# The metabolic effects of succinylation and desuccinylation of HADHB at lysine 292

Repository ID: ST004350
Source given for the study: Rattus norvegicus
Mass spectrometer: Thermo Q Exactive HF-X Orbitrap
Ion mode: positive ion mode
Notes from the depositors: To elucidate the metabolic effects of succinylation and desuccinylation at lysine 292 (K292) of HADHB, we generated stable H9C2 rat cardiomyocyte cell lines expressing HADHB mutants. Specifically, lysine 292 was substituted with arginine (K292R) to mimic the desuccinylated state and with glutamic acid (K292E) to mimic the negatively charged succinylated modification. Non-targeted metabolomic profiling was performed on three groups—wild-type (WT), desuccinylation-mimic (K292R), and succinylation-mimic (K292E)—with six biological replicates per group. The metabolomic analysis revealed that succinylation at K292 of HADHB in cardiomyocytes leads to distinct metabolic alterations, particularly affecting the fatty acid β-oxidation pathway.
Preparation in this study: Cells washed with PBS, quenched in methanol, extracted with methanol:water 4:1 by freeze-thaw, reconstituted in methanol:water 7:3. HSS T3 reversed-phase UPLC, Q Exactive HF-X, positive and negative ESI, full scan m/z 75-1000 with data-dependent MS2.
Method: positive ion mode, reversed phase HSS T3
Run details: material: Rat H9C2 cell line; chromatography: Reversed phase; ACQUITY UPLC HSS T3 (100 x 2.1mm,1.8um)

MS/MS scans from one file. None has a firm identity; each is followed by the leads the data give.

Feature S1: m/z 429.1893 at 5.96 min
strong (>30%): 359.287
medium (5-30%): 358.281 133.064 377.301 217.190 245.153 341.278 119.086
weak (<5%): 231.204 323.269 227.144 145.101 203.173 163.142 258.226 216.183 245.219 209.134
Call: Ion formula probably C24H29O7+. This scan alone may not settle the call. Some main peaks are unassigned, so the spectrum may be mixed.

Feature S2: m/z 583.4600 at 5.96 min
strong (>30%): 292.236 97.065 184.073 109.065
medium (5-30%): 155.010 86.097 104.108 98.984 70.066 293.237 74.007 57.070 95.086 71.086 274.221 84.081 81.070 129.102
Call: Possibly a dimer of the ion at 292.236. Fragments with one fitting formula: 109.065 C7H9O+, 104.108 C5H14NO+, 97.065 C6H9O+, 95.086 C7H11+, 86.097 C5H12N+, 84.081 C5H10N+, 81.070 C6H9+, 71.086 C5H11+, 70.066 C4H8N+, 57.070 C4H9+. Often a marker: 104.108 (choline); isomers are possible.

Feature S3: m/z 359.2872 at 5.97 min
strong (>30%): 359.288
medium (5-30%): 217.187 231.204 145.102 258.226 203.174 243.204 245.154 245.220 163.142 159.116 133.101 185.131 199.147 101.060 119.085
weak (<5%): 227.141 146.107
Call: Fragments with one fitting formula: 145.102 C11H13+, 133.101 C10H13+, 101.060 C5H9O2+.

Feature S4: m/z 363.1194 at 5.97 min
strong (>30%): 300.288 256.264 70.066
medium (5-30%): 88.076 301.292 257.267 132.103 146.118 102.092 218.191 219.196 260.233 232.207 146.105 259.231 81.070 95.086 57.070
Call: Fragments with one fitting formula: 146.118 C7H16NO2+, 132.103 C6H14NO2+, 102.092 C5H12NO+, 95.086 C7H11+, 88.076 C4H10NO+, 81.070 C6H9+, 70.066 C4H8N+, 57.070 C4H9+. Often a marker: 70.066 (proline immonium); isomers are possible.

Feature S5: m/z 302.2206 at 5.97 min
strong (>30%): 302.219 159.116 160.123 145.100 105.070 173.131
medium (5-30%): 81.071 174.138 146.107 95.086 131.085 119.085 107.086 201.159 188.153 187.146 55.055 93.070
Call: Fragments with one fitting formula: 107.086 C8H11+, 105.070 C8H9+, 95.086 C7H11+, 93.070 C7H9+, 81.071 C6H9+, 55.055 C4H7+.

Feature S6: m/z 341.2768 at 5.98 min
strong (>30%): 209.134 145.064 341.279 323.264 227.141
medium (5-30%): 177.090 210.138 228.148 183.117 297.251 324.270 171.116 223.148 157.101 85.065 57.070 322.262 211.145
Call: Fragments with one fitting formula: 85.065 C5H9O+, 57.070 C4H9+.

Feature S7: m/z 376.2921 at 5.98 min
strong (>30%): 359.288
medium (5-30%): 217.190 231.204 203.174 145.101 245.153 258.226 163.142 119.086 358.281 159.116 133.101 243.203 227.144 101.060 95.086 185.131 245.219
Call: Fragments with one fitting formula: 145.101 C11H13+, 119.086 C9H11+, 95.086 C7H11+.

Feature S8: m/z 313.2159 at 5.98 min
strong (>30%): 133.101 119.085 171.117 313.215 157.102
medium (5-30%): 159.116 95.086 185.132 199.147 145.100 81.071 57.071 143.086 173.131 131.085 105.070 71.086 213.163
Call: Fragments with one fitting formula: 157.102 C12H13+, 143.086 C11H11+, 133.101 C10H13+, 105.070 C8H9+, 95.086 C7H11+, 81.071 C6H9+, 71.086 C5H11+, 57.071 C4H9+.

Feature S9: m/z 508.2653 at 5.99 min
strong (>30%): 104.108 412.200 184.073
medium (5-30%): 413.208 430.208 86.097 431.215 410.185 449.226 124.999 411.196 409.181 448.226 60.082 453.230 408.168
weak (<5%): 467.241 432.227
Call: Fragments with one fitting formula: 104.108 C5H14NO+, 86.097 C5H12N+, 60.082 C3H10N+. Often a marker: 104.108 (choline); isomers are possible.

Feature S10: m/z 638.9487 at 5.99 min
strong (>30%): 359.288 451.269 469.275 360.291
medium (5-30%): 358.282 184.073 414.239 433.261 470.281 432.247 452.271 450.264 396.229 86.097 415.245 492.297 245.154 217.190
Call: Fragments with one fitting formula: 86.097 C5H12N+.

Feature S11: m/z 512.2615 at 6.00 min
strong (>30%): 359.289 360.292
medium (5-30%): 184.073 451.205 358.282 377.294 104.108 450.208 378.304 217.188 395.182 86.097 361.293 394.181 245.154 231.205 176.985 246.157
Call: Fragments with one fitting formula: 104.108 C5H14NO+, 86.097 C5H12N+.

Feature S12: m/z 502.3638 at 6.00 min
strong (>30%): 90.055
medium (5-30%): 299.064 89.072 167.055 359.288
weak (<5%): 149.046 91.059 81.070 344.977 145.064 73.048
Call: Candidate ion formulas, none certain: C29H48N3O4+ (score 0.25, explains 63%). Fragments with one fitting formula: 90.055 C3H8NO2+, 89.072 C3H9N2O+.

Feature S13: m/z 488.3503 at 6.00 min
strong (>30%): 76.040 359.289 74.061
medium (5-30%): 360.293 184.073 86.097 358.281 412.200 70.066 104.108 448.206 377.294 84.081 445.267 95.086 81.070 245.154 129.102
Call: Fragments with one fitting formula: 104.108 C5H14NO+, 95.086 C7H11+, 86.097 C5H12N+, 84.081 C5H10N+, 81.070 C6H9+, 76.040 C2H6NO2+, 74.061 C3H8NO+, 70.066 C4H8N+.

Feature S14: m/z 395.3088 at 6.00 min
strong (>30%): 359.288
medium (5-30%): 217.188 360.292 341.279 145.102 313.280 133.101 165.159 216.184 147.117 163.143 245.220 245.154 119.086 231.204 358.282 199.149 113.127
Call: Precursor loses 3 H2O to 341.279. Fragments with one fitting formula: 147.117 C11H15+, 145.102 C11H13+, 119.086 C9H11+.

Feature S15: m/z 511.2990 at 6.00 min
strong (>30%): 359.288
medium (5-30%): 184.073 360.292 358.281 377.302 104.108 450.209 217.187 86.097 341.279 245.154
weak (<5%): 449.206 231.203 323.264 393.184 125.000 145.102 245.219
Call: Fragments with one fitting formula: 104.108 C5H14NO+, 86.097 C5H12N+. Often a marker: 104.108 (choline); isomers are possible.

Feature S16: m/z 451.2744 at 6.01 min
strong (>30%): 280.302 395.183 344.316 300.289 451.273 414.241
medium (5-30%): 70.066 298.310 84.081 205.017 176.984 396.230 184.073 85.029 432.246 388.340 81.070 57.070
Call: Fragments with one fitting formula: 85.029 C4H5O2+, 84.081 C5H10N+, 81.070 C6H9+, 70.066 C4H8N+, 57.070 C4H9+. Often a marker: 84.081 (lysine or pipecolate immonium), 70.066 (proline immonium); isomers are possible.

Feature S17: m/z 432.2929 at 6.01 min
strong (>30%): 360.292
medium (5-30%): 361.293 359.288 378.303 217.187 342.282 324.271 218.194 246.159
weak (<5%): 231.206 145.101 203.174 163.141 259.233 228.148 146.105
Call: Candidate ion formulas, none certain: C26H42NO2S+ (score 0.10, explains 40%).

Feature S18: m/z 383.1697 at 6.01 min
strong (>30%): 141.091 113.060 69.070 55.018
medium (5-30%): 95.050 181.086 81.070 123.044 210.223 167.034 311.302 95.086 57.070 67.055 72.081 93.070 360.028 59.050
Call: Ion formula probably C19H27O8+.
Annotated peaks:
  m/z 181.086 C10H13O3+
  m/z 167.034 C8H7O4+
  m/z 141.091 C8H13O2+
  m/z 123.044 C7H7O2+
  m/z 113.060 C6H9O2+
  m/z 95.086 C7H11+
  m/z 95.050 C6H7O+
  m/z 93.070 C7H9+
  m/z 81.070 C6H9+
  m/z 69.070 C5H9+
  m/z 67.055 C5H7+
  m/z 59.050 C3H7O+
  m/z 57.070 C4H9+
  m/z 55.018 C3H3O+

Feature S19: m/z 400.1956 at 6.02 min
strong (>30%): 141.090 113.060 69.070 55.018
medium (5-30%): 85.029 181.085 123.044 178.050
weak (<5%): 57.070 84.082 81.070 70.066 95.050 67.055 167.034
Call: Ion formula probably C19H30NO8+. Another ion of the same compound would help confirm this.
Annotated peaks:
  m/z 178.050 C9H8NO3+
  m/z 123.044 C7H7O2+
  m/z 113.060 C6H9O2+
  m/z 85.029 C4H5O2+
  m/z 69.070 C5H9+
  m/z 57.070 C4H9+
  m/z 55.018 C3H3O+

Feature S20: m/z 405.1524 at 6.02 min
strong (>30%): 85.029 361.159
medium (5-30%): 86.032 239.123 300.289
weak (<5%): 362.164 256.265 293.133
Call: Ion formula probably C19H26NaO8+. Another ion of the same compound would help confirm this.
Annotated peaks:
  m/z 85.029 C4H5O2+

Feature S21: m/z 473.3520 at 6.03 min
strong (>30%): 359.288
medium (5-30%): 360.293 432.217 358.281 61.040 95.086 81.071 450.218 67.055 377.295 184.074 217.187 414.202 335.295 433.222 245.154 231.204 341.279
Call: Fragments with one fitting formula: 95.086 C7H11+, 81.071 C6H9+, 67.055 C5H7+.

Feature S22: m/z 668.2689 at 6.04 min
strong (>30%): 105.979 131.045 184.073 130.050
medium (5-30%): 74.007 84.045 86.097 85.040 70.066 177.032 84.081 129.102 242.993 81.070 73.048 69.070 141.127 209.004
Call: Fragments with one fitting formula: 130.050 C5H8NO3+, 86.097 C5H12N+, 85.040 C3H5N2O+, 84.081 C5H10N+, 84.045 C4H6NO+, 81.070 C6H9+, 70.066 C4H8N+, 69.070 C5H9+. Often a marker: 84.081 (lysine or pipecolate immonium), 84.045 (glutamate or glutamine fragment), 70.066 (proline immonium); isomers are possible.

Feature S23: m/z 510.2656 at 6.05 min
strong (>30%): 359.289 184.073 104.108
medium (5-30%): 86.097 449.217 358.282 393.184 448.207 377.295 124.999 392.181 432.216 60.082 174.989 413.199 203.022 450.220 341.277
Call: Fragments with one fitting formula: 104.108 C5H14NO+, 86.097 C5H12N+, 60.082 C3H10N+. Often a marker: 104.108 (choline); isomers are possible.

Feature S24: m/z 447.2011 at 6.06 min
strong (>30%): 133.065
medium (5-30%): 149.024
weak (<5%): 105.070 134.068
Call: C24H31O8+; most likely C24H30O8 as [M+H]+. No structure assigned. Class: Benzene and substituted derivatives.
Annotated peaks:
  m/z 149.024 C8H5O3+
  m/z 133.065 C9H9O+
  m/z 105.070 C8H9+

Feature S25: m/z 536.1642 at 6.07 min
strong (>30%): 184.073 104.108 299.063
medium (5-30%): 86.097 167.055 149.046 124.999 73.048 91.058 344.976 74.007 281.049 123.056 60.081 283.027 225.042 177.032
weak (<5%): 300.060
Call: Fragments with one fitting formula: 123.056 C6H7N2O+, 104.108 C5H14NO+, 86.097 C5H12N+, 60.081 C3H10N+. Often a marker: 104.108 (choline); isomers are possible.
